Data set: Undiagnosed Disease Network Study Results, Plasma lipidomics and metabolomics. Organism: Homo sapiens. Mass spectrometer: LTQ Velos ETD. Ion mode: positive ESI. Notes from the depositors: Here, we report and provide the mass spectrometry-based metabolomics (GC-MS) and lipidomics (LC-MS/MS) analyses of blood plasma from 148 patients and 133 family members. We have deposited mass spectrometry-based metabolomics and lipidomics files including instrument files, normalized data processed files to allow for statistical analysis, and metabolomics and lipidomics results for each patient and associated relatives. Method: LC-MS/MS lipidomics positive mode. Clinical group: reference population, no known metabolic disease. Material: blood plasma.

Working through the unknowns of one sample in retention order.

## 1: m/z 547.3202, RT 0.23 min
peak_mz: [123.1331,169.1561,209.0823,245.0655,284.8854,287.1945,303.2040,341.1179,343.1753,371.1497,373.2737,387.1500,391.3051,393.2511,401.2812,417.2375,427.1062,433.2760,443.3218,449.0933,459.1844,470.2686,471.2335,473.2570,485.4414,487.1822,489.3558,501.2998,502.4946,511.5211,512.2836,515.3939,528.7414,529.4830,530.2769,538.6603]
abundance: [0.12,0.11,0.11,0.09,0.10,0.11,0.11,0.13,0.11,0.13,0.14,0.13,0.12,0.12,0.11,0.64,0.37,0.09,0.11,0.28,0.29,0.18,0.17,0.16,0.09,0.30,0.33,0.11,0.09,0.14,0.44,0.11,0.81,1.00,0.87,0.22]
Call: Losses from the precursor: H2O + NH3 to 512.2836.

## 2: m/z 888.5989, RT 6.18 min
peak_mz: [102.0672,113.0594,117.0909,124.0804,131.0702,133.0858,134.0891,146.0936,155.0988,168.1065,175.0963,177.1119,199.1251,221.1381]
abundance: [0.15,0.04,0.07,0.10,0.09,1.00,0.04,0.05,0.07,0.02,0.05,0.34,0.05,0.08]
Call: Low-mass fragments fit 133.0858 C6H13O3+, 131.0702 C6H11O3+, 117.0909 C6H13O2+.

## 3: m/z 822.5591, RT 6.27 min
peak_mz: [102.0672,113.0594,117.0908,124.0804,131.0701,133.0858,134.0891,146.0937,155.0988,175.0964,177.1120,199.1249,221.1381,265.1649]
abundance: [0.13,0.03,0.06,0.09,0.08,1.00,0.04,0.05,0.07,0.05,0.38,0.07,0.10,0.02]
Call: Low-mass fragments fit 133.0858 C6H13O3+, 131.0701 C6H11O3+, 117.0908 C6H13O2+.
